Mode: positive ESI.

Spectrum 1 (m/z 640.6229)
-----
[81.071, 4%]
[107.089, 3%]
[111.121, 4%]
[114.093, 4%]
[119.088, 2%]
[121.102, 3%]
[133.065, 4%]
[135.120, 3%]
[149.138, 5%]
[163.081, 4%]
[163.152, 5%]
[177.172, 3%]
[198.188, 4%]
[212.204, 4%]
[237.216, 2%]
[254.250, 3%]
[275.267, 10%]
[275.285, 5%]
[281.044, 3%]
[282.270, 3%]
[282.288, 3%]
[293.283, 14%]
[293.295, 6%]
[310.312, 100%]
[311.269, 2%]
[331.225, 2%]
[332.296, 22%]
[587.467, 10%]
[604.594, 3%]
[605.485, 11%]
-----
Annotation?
Ranked ion formulas (unconfirmed): C40H82NO4+ (score 0.61, explains 43%). If right, neutral C40H78O4, [M+NH4]+. Assuming C40H82NO4+: fragment formulas: 332.296 C22H38NO+, 310.312 C20H40NO+, 293.283 C20H37O+. RT = 9.5 min

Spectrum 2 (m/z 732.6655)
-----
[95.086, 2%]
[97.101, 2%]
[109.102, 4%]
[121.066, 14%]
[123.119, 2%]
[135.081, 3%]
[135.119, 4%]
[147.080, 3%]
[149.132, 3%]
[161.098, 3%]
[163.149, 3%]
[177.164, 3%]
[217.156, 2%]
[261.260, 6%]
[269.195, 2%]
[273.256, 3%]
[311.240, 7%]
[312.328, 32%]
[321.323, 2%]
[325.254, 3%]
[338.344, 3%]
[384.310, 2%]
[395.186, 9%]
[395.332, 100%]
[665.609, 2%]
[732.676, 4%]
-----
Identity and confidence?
Ion formula probably C50H86NO2+. RT = 9.8 min.
Peak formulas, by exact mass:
121.066 = C8H9O+
261.260 = C19H33+
311.240 = C22H31O+
312.328 = C20H42NO+
395.332 = C28H43O+

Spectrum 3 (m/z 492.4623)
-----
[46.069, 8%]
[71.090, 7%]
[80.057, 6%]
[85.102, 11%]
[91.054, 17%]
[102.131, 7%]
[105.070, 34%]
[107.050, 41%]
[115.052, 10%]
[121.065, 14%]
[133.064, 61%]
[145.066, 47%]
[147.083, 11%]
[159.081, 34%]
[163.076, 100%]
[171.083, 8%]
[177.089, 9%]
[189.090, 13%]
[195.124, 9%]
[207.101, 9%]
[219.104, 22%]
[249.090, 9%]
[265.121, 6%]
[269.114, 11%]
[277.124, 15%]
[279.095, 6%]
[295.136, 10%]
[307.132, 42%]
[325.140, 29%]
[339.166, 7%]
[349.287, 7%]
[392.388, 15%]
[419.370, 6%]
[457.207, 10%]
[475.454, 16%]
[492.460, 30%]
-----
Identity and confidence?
By mass alone: 105.070 C8H9+, 91.054 C7H7+, 85.102 C6H13+. Often a marker: 91.054 (benzyl or tropylium); isomers are possible. RT = 10.0 min

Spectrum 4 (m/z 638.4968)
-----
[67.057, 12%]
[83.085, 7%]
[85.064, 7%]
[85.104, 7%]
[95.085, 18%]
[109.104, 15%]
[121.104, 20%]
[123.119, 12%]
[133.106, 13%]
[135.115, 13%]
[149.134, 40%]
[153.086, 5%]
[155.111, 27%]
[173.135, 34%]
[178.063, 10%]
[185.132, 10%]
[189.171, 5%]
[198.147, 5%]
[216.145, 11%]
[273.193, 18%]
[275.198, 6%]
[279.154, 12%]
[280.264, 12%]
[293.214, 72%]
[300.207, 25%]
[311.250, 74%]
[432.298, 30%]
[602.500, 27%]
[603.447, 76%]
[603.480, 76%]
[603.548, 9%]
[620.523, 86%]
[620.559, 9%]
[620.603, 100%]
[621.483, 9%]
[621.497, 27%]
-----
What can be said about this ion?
By mass alone: 149.134 C11H17+, 83.085 C6H11+. RT = 9.5 min

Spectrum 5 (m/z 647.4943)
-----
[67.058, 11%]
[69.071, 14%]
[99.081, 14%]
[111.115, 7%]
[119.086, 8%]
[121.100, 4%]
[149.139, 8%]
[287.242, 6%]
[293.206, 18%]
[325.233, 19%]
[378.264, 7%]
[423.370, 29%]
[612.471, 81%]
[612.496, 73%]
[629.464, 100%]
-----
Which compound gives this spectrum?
By mass alone: 149.139 C5H17N4O+, 119.086 C9H11+, 69.071 C5H9+. RT = 9.7 min

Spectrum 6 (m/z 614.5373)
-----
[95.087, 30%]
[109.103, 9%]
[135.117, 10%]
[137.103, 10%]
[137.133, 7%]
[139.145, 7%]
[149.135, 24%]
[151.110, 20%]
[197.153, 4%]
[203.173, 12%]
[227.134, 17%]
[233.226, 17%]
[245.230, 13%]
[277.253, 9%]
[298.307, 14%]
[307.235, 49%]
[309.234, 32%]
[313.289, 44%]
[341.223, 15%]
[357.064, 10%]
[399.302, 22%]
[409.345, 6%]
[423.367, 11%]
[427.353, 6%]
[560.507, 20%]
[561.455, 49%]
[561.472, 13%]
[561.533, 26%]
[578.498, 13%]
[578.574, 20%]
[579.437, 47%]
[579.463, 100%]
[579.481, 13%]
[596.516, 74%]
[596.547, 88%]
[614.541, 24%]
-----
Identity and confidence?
Mass differences fit 3 H2O to 560.507. By mass alone: 137.133 C10H17+, 135.117 C10H15+, 109.103 C8H13+, 95.087 C7H11+. RT = 9.6 min

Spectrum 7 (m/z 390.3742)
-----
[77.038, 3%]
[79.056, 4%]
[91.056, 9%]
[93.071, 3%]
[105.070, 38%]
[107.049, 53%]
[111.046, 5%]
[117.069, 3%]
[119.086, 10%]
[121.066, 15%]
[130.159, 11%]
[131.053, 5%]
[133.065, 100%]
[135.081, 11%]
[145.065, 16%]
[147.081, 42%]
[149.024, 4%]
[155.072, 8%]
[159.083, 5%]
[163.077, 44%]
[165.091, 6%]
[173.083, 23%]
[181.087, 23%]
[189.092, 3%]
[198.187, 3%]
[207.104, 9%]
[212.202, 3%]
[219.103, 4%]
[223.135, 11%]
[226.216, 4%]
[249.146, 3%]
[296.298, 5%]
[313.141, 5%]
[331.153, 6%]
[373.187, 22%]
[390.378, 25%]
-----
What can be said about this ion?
Ion C26H48NO+, likely [M+H]+ of C26H47NO; structure open. RT = 9.7 min.
Peak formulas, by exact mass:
79.056 = C6H7+
91.056 = C7H7+
105.070 = C8H9+
107.049 = C7H7O+
119.086 = C9H11+
121.066 = C8H9O+
130.159 = C8H20N+
133.065 = C9H9O+
135.081 = C9H11O+
147.081 = C10H11O+
226.216 = C14H28NO+
296.298 = C19H38NO+
390.378 = precursor
Structure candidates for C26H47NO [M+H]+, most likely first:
23% N-octyloctadeca-9,12,15-trienamide, CCC=CCC=CCC=CCCCCCCCC(=O)NCCCCCCCC
4% CCC=CCC=CCC=CCCCCCCCC(=O)N(CCCC)CCCC (in silico)
73% other

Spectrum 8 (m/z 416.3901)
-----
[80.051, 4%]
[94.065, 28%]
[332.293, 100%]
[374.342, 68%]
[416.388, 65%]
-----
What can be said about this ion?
[M+H]+ of C28H49NO; probably N-[2,6-di(propan-2-yl)phenyl]hexadecanamide, CCCCCCCCCCCCCCCC(=O)Nc1c(C(C)C)cccc1C(C)C or a near isomer. Class: Benzene and substituted derivatives. RT = 9.7 min.
Peak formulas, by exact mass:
94.065 = C6H8N+
332.293 = C22H38NO+
374.342 = C25H44NO+
416.388 = precursor
Structure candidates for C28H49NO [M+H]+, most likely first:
75% N-[2,6-di(propan-2-yl)phenyl]hexadecanamide, CCCCCCCCCCCCCCCC(=O)Nc1c(C(C)C)cccc1C(C)C
25% other

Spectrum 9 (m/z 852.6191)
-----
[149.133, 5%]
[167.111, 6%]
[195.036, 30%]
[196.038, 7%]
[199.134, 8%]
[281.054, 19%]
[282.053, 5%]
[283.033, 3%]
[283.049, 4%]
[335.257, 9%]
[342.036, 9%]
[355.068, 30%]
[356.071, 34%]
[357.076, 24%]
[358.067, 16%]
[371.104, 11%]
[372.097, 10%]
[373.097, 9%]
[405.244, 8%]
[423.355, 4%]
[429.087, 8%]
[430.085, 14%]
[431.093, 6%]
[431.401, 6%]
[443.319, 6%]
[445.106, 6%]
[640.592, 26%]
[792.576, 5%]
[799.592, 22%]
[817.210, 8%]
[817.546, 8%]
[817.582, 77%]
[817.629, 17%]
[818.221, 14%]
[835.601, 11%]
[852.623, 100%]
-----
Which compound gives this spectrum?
Mass differences fit H2O + NH3 to 817.582. By mass alone: 149.133 C11H17+. RT = 10.1 min

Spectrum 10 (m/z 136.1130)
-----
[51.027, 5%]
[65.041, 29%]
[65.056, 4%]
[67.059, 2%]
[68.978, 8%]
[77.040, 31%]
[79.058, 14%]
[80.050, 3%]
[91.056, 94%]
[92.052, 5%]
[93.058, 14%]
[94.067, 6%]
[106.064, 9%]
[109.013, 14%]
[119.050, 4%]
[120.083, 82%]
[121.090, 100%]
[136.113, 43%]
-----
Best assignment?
Mass differences fit C2H7N to 91.056, C3H9N to 77.040. By mass alone: 94.067 C6H8N+, 77.040 C6H5+. RT = 9.7 min

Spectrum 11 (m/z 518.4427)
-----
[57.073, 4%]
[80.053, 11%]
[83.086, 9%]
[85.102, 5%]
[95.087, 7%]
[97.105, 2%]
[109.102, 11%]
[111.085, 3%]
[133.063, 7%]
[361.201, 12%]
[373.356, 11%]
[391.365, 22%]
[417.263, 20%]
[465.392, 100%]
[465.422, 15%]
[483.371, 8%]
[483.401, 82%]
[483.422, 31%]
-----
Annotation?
By mass alone: 109.102 C8H13+, 95.087 C7H11+, 83.086 C6H11+. RT = 9.5 min

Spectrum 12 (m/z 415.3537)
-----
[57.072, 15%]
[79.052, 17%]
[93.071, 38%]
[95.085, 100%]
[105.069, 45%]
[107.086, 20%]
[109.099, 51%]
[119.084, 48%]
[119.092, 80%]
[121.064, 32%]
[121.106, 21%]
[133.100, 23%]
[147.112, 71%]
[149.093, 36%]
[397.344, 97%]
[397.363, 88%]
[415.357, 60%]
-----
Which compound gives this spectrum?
Ion formula probably C28H47O2+. This scan alone may not settle the call. RT = 9.5 min

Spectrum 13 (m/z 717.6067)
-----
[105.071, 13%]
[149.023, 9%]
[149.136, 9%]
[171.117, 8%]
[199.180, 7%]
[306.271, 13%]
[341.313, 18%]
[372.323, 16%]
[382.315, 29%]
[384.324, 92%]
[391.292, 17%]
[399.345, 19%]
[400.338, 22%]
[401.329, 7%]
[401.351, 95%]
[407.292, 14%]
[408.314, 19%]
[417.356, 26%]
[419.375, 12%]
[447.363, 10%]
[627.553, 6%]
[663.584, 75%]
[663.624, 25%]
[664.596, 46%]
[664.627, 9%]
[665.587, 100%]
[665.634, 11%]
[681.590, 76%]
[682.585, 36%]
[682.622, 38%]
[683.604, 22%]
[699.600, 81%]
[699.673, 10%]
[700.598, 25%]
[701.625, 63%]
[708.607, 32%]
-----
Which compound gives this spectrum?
Mass differences fit H2O to 699.600, 2 H2O to 681.590. By mass alone: 105.071 C8H9+. RT = 9.5 min

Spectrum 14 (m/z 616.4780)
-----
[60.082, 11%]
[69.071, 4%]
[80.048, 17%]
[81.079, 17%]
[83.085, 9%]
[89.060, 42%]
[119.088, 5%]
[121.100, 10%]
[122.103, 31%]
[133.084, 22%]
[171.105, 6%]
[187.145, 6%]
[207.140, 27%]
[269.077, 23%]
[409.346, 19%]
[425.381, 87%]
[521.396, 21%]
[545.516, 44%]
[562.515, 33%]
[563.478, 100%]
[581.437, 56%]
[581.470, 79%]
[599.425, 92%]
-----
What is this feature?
By mass alone: 89.060 C4H9O2+, 83.085 C6H11+, 60.082 C3H10N+. Often a marker: 89.060 (polyethylene glycol unit); isomers are possible. RT = 9.5 min

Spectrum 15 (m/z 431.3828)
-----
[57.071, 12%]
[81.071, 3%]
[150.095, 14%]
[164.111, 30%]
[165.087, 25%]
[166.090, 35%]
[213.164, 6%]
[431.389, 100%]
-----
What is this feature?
By mass alone: 81.071 C6H9+, 57.071 C4H9+. RT = 10.1 min

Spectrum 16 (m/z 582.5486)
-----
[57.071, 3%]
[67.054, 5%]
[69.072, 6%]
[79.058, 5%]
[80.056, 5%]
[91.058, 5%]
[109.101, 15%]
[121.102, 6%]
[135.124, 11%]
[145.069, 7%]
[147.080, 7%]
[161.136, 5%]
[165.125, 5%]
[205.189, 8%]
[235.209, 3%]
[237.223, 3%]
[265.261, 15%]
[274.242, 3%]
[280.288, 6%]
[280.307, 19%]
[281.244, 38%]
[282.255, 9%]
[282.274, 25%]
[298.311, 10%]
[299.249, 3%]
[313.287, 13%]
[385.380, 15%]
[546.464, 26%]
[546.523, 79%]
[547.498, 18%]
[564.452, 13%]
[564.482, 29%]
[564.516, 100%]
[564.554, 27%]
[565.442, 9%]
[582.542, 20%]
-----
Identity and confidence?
Ion formula probably C36H72NO4+. RT = 10.1 min

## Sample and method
Source given for the study: unidentified soil organisms
Acquired on: TripleTOF 5600
Study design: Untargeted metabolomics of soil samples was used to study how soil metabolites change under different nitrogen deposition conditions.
Method: positive mode, TripleTOF 5600
Material: soil
Dataset: Nitrogen deposition soil samples
Keywords: untargeted soil metabolomics
MassIVE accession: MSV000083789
